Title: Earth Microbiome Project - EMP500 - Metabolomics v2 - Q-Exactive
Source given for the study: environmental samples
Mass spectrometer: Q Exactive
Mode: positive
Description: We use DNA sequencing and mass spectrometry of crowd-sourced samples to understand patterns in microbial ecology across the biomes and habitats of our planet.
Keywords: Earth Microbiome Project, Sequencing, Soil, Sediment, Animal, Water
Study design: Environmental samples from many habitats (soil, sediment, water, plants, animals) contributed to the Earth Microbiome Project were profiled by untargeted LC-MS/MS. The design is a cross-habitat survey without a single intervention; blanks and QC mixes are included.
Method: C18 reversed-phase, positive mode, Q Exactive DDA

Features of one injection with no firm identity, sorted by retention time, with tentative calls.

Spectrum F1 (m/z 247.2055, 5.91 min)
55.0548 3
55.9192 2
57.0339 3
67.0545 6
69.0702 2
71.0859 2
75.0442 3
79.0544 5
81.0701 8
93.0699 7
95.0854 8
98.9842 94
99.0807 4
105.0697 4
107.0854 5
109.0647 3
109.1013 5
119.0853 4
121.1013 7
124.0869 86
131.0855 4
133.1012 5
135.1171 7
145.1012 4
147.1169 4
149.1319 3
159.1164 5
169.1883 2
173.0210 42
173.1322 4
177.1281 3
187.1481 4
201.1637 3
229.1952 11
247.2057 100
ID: Composition C17H27O+; not identified further.

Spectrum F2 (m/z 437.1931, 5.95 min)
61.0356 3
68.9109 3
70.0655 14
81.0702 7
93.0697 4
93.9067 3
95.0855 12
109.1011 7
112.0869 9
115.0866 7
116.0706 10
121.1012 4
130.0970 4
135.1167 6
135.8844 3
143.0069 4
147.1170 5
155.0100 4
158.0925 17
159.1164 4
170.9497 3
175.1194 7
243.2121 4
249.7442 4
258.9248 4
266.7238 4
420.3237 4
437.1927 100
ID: Fragments with one fitting formula: 159.1164 C12H15+, 158.0925 C6H12N3O2+, 147.1170 C11H15+, 135.1167 C10H15+, 130.0970 C5H12N3O+, 116.0706 C5H10NO2+, 115.0866 C5H11N2O+, 112.0869 C5H10N3+, 109.1011 C8H13+, 95.0855 C7H11+, 93.0697 C7H9+, 81.0702 C6H9+, 70.0655 C4H8N+. Commonly read as 70.0655 (proline immonium), though other structures fit. Ranked ion formulas (unconfirmed): C22H25N6O4+, score 0.20. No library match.

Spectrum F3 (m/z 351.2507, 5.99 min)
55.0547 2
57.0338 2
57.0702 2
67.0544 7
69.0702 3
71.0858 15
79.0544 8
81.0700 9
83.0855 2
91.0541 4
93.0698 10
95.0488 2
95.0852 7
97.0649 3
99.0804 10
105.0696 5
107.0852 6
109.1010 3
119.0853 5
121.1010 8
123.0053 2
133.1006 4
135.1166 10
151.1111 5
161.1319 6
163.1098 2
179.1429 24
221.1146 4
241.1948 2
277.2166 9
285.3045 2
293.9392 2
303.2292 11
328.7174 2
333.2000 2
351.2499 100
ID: Fragments with one fitting formula: 161.1319 C12H17+, 135.1166 C10H15+, 119.0853 C9H11+, 109.1010 C8H13+, 107.0852 C8H11+, 105.0696 C8H9+, 99.0804 C6H11O+, 97.0649 C6H9O+, 95.0852 C7H11+, 95.0488 C6H7O+, 93.0698 C7H9+, 91.0541 C7H7+, 83.0855 C6H11+, 81.0700 C6H9+, 79.0544 C6H7+, 71.0858 C5H11+, 69.0702 C5H9+, 67.0544 C5H7+, 57.0702 C4H9+, 57.0338 C3H5O+, 55.0547 C4H7+. Commonly read as 91.0541 (benzyl or tropylium), though other structures fit. Ranked ion formulas (unconfirmed): C19H36NaO4+, score 0.12. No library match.

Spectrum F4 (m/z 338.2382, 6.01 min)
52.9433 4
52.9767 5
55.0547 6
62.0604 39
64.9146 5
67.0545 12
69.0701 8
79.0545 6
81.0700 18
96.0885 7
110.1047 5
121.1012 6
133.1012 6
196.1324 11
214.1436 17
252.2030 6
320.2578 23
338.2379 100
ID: Tentative composition C18H34NaO4+. What was isolated is the M+1 isotope of that ion.

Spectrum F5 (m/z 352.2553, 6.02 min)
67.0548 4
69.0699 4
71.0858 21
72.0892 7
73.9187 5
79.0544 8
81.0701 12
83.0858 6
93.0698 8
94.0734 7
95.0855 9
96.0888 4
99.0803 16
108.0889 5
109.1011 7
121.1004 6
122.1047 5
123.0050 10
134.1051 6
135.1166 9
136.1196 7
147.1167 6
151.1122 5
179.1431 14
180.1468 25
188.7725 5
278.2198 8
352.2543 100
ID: Fragments with one fitting formula: 147.1167 C11H15+, 135.1166 C10H15+, 109.1011 C8H13+, 99.0803 C6H11O+, 95.0855 C7H11+, 93.0698 C7H9+, 83.0858 C6H11+, 81.0701 C6H9+, 79.0544 C6H7+, 71.0858 C5H11+, 69.0699 C5H9+. No formula scored well. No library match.

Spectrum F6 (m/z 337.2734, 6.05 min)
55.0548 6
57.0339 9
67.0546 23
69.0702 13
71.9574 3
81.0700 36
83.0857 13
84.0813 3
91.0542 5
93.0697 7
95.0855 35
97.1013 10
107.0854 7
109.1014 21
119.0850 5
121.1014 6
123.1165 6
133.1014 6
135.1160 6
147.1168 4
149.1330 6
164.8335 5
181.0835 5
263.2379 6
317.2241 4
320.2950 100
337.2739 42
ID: Composition C21H37O3+; not identified further. (p = 1.00).
Peaks:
55.0548 C4H7+
57.0339 C3H5O+
67.0546 C5H7+
69.0702 C5H9+
81.0700 C6H9+
83.0857 C6H11+
91.0542 C7H7+
93.0697 C7H9+
95.0855 C7H11+
97.1013 C7H13+
107.0854 C8H11+
109.1014 C8H13+
119.0850 C9H11+
123.1165 C9H15+
133.1014 C10H13+
135.1160 C10H15+
149.1330 C11H17+
337.2739 C21H37O3+ (precursor)

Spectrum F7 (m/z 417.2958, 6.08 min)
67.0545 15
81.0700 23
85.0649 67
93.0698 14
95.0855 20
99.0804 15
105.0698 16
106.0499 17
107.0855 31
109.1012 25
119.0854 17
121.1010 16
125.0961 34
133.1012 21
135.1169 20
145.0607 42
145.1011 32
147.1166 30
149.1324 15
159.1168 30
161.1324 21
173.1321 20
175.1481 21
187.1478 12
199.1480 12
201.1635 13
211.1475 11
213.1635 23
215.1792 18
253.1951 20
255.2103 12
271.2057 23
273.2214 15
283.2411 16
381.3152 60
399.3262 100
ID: Likely formula C21H40N2O6 ([M+H]+, ion C21H41N2O6+). Class: Carboxylic acids and derivatives. A better scan would help confirm this. (p = 0.92).
Ranked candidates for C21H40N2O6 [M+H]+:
CCCCCCCCCCCCCC(O)CC(=O)NCC(=O)NC(CO)C(=O)O (in silico), p=0.13
CC(C)CCCCCCCCCCC(O)CC(=O)NCC(=O)NC(CO)C(=O)O (in silico), p=0.05
something else, p=0.82
Peaks:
67.0545 C5H7+
81.0700 C6H9+
85.0649 C5H9O+
93.0698 C7H9+
95.0855 C7H11+
99.0804 C6H11O+
105.0698 C8H9+
106.0499 C3H8NO3+
107.0855 C8H11+
109.1012 C8H13+
119.0854 C9H11+
125.0961 C8H13O+
133.1012 C10H13+
135.1169 C10H15+
145.0607 C5H9N2O3+
145.1011 C11H13+
147.1166 C11H15+
149.1324 C11H17+
159.1168 C12H15+
161.1324 C12H17+
173.1321 C13H17+
175.1481 C13H19+
187.1478 C14H19+
199.1480 C15H19+
201.1635 C15H21+
211.1475 C16H19+
213.1635 C16H21+
215.1792 C16H23+
253.1951 C19H25+
255.2103 C19H27+
271.2057 C19H27O+
273.2214 C19H29O+

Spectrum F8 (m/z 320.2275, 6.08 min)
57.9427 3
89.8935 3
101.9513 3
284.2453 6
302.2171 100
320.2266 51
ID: Tentative composition C18H32NaO3+. What was isolated is the M+1 isotope of that ion.

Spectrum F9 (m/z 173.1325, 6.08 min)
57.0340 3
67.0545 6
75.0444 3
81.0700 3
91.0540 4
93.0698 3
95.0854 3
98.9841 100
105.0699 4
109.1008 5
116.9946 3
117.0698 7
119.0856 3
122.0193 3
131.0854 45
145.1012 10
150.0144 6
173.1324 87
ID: Tentative composition C13H17+.

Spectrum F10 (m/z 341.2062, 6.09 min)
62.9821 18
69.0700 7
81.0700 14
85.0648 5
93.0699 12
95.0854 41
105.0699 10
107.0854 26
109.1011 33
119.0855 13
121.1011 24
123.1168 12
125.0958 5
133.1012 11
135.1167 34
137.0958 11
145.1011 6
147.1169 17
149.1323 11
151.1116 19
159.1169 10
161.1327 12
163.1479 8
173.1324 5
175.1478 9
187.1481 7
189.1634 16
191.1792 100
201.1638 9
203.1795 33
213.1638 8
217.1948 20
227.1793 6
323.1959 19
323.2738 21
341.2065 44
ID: Tentative composition C17H29N2O5+. This spectrum alone may not be enough to confirm it. (p = 0.62).
Peaks:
69.0700 C5H9+
81.0700 C6H9+
85.0648 C5H9O+
93.0699 C7H9+
95.0854 C7H11+
105.0699 C8H9+
107.0854 C8H11+
109.1011 C8H13+
119.0855 C9H11+
123.1168 C9H15+
125.0958 C8H13O+
133.1012 C10H13+
135.1167 C10H15+
137.0958 C9H13O+
145.1011 C11H13+
147.1169 C11H15+
149.1323 C11H17+
151.1116 C10H15O+
159.1169 C12H15+
161.1327 C12H17+
163.1479 C12H19+
173.1324 C13H17+
175.1478 C13H19+
187.1481 C14H19+
189.1634 C14H21+
191.1792 C14H23+
201.1638 C15H21+
203.1795 C15H23+
213.1638 C16H21+
217.1948 C16H25+
323.1959 C17H27N2O4+ (H2O lost)
341.2065 C17H29N2O5+ (precursor)

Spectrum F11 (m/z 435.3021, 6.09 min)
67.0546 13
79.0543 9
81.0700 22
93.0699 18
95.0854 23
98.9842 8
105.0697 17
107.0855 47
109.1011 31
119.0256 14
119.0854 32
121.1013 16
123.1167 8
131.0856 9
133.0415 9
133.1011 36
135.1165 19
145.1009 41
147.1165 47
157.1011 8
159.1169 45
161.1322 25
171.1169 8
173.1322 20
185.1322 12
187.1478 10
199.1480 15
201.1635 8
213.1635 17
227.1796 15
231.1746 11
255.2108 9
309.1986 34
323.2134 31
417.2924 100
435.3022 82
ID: Tentative composition C28H44KO+. This ion alone may not settle the call. (p = 0.63).
Peaks:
67.0546 C5H7+
79.0543 C6H7+
81.0700 C6H9+
93.0699 C7H9+
95.0854 C7H11+
105.0697 C8H9+
107.0855 C8H11+
109.1011 C8H13+
119.0256 C6H8K+
119.0854 C9H11+
123.1167 C9H15+
131.0856 C10H11+
133.0415 C7H10K+
133.1011 C10H13+
135.1165 C10H15+
145.1009 C11H13+
147.1165 C11H15+
157.1011 C12H13+
159.1169 C12H15+
161.1322 C12H17+
171.1169 C13H15+
173.1322 C13H17+
185.1322 C14H17+
187.1478 C14H19+
199.1480 C15H19+
201.1635 C15H21+
213.1635 C16H21+
227.1796 C17H23+
231.1746 C16H23O+
255.2108 C19H27+
309.1986 C20H30K+
323.2134 C21H32K+
417.2924 C28H42K+ (H2O lost)
435.3022 C28H44KO+ (precursor)

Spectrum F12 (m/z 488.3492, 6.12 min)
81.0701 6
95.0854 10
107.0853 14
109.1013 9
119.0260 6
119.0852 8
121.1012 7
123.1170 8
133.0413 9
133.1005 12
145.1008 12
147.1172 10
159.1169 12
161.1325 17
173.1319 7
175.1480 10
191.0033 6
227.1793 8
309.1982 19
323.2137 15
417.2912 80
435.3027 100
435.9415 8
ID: Tentative composition C26H51NO5P+. This ion alone may not settle the call. (p = 0.67).
Peaks:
81.0701 C6H9+
95.0854 C7H11+
107.0853 C8H11+
109.1013 C8H13+
119.0852 C9H11+
123.1170 C9H15+
133.1005 C10H13+
145.1008 C11H13+
147.1172 C11H15+
159.1169 C12H15+
161.1325 C12H17+
173.1319 C13H17+
175.1480 C13H19+
227.1793 C17H23+
435.3027 C26H44O3P+ (2 H2O + NH3 lost)

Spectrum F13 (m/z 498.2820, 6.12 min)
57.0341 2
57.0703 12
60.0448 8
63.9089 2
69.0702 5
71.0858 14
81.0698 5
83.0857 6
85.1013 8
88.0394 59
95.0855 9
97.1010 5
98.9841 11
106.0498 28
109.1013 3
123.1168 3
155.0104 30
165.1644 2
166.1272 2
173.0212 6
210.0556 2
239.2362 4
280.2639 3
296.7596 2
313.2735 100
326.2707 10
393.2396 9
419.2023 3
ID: A weak lead: LPS 16:0, C22H44NO9P, [M+H]+. (p = 0.61).
Peaks:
57.0703 C4H9+
60.0448 C2H6NO+
69.0702 C5H9+
71.0858 C5H11+
81.0698 C6H9+
83.0857 C6H11+
85.1013 C6H13+
88.0394 C3H6NO2+
95.0855 C7H11+
97.1010 C7H13+
98.9841 H4O4P+
106.0498 C3H8NO3+
155.0104 C3H8O5P+
173.0212 C3H10O6P+
313.2735 C19H37O3+
393.2396 C19H38O6P+

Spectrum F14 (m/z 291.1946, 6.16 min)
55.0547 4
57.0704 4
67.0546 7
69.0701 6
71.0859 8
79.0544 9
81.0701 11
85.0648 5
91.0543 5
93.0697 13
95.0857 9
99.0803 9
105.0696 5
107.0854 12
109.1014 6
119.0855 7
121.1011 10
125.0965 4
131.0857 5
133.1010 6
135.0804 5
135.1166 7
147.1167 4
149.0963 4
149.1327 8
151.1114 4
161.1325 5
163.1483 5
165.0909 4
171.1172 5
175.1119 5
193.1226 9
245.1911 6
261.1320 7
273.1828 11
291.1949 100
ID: Composition C18H27O3+; not identified further. A better scan would help confirm this. (p = 0.96).
Ranked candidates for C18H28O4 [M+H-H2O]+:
CCOC(=O)CCCCCCC(O)C=CC1C=CC(=O)C1C, p=0.06
something else, p=0.94
Peaks:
55.0547 C4H7+
57.0704 C4H9+
67.0546 C5H7+
69.0701 C5H9+
71.0859 C5H11+
79.0544 C6H7+
81.0701 C6H9+
85.0648 C5H9O+
91.0543 C7H7+
93.0697 C7H9+
95.0857 C7H11+
99.0803 C6H11O+
105.0696 C8H9+
107.0854 C8H11+
109.1014 C8H13+
119.0855 C9H11+
125.0965 C8H13O+
131.0857 C10H11+
133.1010 C10H13+
135.0804 C9H11O+
135.1166 C10H15+
147.1167 C11H15+
149.0963 C10H13O+
149.1327 C11H17+
151.1114 C10H15O+
161.1325 C12H17+
163.1483 C12H19+
165.0909 C10H13O2+
171.1172 C13H15+
175.1119 C12H15O+
193.1226 C12H17O2+ (C6H10O lost)
291.1949 C18H27O3+ (precursor)

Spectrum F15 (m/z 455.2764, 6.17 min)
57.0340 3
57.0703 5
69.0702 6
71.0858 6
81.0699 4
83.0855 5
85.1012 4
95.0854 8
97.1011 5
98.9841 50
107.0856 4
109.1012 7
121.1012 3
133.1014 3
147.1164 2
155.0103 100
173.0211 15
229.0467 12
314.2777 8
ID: A weak lead: LPG O-15:1, C21H43O8P, [M+H]+. (p = 0.50).
Peaks:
57.0703 C4H9+
69.0702 C5H9+
71.0858 C5H11+
81.0699 C6H9+
83.0855 C6H11+
85.1012 C6H13+
95.0854 C7H11+
97.1011 C7H13+
98.9841 H4O4P+
109.1012 C8H13+
155.0103 C3H8O5P+
173.0211 C3H10O6P+
229.0467 C6H14O7P+
